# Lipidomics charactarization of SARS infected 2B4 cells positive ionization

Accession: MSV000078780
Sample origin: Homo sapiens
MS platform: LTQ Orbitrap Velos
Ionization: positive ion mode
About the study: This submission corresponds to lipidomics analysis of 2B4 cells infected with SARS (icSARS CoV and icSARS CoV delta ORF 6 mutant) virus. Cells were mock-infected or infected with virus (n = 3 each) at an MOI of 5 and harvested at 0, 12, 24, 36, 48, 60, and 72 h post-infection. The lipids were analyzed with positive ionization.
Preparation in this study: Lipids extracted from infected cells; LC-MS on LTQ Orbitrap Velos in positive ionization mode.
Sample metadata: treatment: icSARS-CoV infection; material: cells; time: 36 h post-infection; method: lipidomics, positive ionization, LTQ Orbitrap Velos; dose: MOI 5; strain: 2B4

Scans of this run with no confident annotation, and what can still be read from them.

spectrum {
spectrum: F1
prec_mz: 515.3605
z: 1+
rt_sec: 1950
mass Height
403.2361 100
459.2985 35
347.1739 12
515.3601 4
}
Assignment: Tentatively Irgafos 38, CCOP(Oc1c(C)cc(C(C)(C)C)cc1C(C)(C)C)Oc1c(C)cc(C(C)(C)C)cc1C(C)(C)C or a related isomer (C32H51O3P, [M+H]+). Class: Benzene and substituted derivatives. Estimated probability 0.52.
Peaks:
- 515.3601: precursor
- 459.2985: C28H44O3P+ (loss of C4H8)
- 403.2361: C24H36O3P+
- 347.1739: C20H28O3P+
Structure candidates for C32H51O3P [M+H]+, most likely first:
- Irgafos 38, CCOP(Oc1c(C)cc(C(C)(C)C)cc1C(C)(C)C)Oc1c(C)cc(C(C)(C)C)cc1C(C)(C)C, p=21%
- CCCCOP(Oc1ccc(C(C)(C)C)cc1C(C)(C)C)Oc1ccc(C(C)(C)C)cc1C(C)(C)C (in silico), p=7%
- tert-butyl bis(2,4-ditert-butylphenyl) phosphite, CC(C)(C)OP(Oc1ccc(C(C)(C)C)cc1C(C)(C)C)Oc1ccc(C(C)(C)C)cc1C(C)(C)C, p=7%
- other, p=65%

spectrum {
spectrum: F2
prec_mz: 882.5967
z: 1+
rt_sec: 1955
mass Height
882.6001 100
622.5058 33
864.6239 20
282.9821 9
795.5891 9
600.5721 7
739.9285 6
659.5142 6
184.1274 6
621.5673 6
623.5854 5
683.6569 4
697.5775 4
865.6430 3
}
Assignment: Likely the lipid PI 36:1 (C45H85O13P, [M+NH4]+). Another ion of the same compound would help confirm this. Estimated probability 0.81.
Peaks:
- 882.6001: precursor
- 622.5058: C38H71O4P+•
- 282.9821: C7H8O10P+

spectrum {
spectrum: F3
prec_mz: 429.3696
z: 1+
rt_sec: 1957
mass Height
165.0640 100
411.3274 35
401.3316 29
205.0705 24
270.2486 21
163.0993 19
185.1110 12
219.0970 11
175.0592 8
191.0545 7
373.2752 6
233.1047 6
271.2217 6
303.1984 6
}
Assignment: Best ion formula, uncertain: C29H49O2+. This scan alone may not settle the call. Some main peaks are unassigned, so the spectrum may be mixed.

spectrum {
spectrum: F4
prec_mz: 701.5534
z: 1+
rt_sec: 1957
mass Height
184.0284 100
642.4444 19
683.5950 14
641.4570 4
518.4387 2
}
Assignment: Best ion formula, uncertain: C39H78N2O6P+. This scan alone may not settle the call.

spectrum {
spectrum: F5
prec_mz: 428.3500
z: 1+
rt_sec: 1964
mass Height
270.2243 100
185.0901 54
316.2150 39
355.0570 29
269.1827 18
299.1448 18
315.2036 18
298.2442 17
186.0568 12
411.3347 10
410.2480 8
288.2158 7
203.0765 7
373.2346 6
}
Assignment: Best ion formula, uncertain: C28H46NO2+. This scan alone may not settle the call.

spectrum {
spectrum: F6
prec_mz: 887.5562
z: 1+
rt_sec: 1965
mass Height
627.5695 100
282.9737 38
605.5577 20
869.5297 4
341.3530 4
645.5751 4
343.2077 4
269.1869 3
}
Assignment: Best ion formula, uncertain: C47H84O13P+. This scan alone may not settle the call.

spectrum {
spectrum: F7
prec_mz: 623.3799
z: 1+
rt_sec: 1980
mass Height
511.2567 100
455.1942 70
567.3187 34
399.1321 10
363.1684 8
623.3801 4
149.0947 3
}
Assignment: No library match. Ranked ion formulas (unconfirmed): C38H56O5P+ (score 0.39, explains 97%). Precursor loses C4H8 to 567.3187.

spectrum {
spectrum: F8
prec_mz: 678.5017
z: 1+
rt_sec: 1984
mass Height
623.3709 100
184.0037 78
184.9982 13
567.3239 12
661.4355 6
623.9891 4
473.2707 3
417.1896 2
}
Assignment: Best ion formula, uncertain: C36H73NO8P+. This scan alone may not settle the call. Some main peaks are unassigned, so the spectrum may be mixed.

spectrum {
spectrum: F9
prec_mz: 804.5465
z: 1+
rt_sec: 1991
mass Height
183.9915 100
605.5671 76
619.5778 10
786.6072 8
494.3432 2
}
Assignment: Best ion formula, uncertain: C46H79NO8P+. This scan alone may not settle the call. Estimated probability 0.68.
Peaks:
- 619.5778: C44H75O+
- 183.9915: C7H5O4P+•

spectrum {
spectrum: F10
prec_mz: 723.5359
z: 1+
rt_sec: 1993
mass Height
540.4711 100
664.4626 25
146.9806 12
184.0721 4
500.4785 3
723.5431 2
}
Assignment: Tentatively the lipid SM 34:2;O2 (C39H77N2O6P, [M+Na]+). Estimated probability 0.54.
Peaks:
- 723.5431: precursor
- 664.4626: C36H68NNaO6P+ (loss of C3H9N)
- 540.4711: C34H63NNaO2+
- 146.9806: C2H5NaO4P+

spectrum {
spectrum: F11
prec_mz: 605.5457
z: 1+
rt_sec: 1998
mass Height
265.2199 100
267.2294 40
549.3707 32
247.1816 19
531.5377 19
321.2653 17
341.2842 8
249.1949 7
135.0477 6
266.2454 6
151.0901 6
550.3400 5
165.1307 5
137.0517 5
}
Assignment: The ion is C39H73O4+. This scan alone may not settle the call.

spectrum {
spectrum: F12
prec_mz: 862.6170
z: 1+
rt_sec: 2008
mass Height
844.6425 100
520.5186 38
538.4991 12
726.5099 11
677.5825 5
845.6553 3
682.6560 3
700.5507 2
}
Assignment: Best ion formula, uncertain: C46H88NO13+. This scan alone may not settle the call. Some main peaks are unassigned, so the spectrum may be mixed.

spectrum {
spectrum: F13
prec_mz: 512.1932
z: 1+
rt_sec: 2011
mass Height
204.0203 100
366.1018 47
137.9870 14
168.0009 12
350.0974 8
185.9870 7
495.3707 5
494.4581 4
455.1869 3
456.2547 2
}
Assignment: The ion is C20H34NO14+. This scan alone may not settle the call.

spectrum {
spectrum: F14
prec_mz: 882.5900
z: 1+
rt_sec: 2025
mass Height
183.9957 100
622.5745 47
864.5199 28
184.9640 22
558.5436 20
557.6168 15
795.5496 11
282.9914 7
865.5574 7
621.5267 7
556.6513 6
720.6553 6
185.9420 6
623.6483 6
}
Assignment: Best ion formula, uncertain: C52H85NO8P+. This scan alone may not settle the call.

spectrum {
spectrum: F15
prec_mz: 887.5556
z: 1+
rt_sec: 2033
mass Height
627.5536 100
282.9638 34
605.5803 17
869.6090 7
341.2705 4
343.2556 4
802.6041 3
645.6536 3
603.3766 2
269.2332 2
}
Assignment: Best ion formula, uncertain: C47H84O13P+. This scan alone may not settle the call.

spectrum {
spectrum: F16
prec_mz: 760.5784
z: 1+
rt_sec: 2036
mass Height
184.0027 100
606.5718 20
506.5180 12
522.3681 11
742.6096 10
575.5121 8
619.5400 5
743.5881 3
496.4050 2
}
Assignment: The ion is C42H83NO8P+. This scan alone may not settle the call.

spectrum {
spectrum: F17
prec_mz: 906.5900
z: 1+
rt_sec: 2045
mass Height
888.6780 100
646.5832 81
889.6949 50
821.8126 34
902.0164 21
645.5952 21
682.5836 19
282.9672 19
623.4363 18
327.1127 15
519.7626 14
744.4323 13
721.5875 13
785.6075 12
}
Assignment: Best ion formula, uncertain: C47H87NO13P+. The selected precursor is its M+2 isotope peak.

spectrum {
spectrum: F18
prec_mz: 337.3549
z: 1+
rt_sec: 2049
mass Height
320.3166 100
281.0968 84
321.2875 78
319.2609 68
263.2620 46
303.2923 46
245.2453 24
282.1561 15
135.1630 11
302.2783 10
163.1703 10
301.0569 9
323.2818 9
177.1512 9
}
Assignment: Best ion formula, uncertain: C22H45N2+. Some main peaks are unassigned, so the spectrum may be mixed.

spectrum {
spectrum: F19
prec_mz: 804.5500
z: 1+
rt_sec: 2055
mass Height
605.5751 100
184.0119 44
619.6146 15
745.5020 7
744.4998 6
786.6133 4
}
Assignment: Best ion formula, uncertain: C46H79NO8P+. This scan alone may not settle the call.

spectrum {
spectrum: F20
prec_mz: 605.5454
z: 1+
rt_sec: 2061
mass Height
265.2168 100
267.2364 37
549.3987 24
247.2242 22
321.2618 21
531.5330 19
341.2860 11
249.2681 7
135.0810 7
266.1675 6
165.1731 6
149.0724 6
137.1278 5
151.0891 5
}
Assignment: The ion is C39H73O4+. This scan alone may not settle the call.

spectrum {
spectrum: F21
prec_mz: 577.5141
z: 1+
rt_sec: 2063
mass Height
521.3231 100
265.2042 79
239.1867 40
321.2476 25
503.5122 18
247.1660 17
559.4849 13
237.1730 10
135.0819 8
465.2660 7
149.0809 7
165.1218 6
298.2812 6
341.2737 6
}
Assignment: Best ion formula, uncertain: C37H69O4+. This scan alone may not settle the call.

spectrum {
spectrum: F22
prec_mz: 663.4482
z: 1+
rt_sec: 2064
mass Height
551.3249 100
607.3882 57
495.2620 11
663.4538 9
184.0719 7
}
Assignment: [M+H]+ of C42H63O4P; probably Tris(2,4-di-tert-butylphenyl)phosphate, CC(C)(C)c1ccc(OP(=O)(Oc2ccc(C(C)(C)C)cc2C(C)(C)C)Oc2ccc(C(C)(C)C)cc2C(C)(C)C)c(C(C)(C)C)c1 or a near isomer. Class: Organic phosphoric acids and derivatives. Estimated probability 0.77.
Peaks:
- 663.4538: precursor
- 607.3882: C38H56O4P+ (loss of C4H8)
- 551.3249: C34H48O4P+
- 495.2620: C30H40O4P+
Structure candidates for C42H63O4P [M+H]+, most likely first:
- Tris(2,4-di-tert-butylphenyl)phosphate, CC(C)(C)c1ccc(OP(=O)(Oc2ccc(C(C)(C)C)cc2C(C)(C)C)Oc2ccc(C(C)(C)C)cc2C(C)(C)C)c(C(C)(C)C)c1, p=38%
- other, p=62%

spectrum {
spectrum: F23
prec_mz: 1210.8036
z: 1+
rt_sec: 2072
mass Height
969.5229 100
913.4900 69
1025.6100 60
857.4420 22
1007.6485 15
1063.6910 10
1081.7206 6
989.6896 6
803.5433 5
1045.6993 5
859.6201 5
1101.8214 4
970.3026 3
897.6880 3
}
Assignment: Best ion formula, uncertain: C61H109N11NaO12+. This scan alone may not settle the call.

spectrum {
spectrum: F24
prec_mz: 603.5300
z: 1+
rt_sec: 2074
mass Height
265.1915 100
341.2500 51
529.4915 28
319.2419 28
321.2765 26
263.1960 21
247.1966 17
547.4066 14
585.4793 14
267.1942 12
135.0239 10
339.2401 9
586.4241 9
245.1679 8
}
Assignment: The ion is C39H71O4+. This scan alone may not settle the call.

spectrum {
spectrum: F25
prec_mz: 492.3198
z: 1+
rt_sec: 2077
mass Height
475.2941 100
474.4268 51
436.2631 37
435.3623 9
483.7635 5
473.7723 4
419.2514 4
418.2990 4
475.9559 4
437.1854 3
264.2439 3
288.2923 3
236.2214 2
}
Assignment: Best ion formula, uncertain: C28H47NO4P+. Another ion of the same compound would help confirm this. Estimated probability 0.54.
Peaks:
- 475.2941: C28H44O4P+ (loss of NH3)

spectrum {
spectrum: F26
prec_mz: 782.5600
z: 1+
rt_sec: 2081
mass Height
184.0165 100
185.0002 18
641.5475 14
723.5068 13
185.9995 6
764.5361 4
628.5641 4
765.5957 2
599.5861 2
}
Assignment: Best ion formula, uncertain: C42H82NNaO8P+. Another ion of the same compound would help confirm this.

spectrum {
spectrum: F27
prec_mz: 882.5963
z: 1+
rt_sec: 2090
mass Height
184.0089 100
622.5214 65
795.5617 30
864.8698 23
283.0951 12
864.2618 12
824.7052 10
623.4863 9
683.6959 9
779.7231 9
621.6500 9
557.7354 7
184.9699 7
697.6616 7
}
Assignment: Best ion formula, uncertain: C52H85NO8P+. This scan alone may not settle the call.

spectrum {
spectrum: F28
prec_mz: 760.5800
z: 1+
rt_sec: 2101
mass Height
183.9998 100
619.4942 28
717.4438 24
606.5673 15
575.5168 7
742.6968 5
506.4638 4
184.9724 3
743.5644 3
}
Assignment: Tentatively the lipid PC 34:1 (C42H82NO8P, [M+H]+). This scan alone may not settle the call. Estimated probability 0.65.
Peaks:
- 506.4638: C29H65NO3P+
- 183.9998: C3H7NO6P+

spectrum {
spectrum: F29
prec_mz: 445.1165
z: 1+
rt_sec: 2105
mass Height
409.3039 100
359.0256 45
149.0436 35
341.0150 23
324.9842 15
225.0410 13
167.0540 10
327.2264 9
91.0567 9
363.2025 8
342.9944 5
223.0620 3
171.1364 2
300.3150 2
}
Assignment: Reads as siloxane background ion. Estimated probability 0.95.
